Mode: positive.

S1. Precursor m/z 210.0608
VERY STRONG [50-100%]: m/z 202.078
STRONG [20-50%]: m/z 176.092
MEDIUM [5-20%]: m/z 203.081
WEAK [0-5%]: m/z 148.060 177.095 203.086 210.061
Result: Composition C6H12NO7+; not identified further. A better scan would help confirm this. Much of the strong signal is not assigned to this ion.

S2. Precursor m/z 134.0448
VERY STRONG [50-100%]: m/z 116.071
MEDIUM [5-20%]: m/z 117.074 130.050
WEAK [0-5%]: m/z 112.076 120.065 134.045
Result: Composition C4H8NO4+; not identified further. A better scan would help confirm this. Much of the strong signal is not assigned to this ion.

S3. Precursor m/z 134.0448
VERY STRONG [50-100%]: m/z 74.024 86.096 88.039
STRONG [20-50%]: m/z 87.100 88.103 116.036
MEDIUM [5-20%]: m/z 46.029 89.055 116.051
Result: C4H7NO4, seen as [M+H]+; assigned to Aspartic acid, NC(CC(=O)O)C(=O)O.
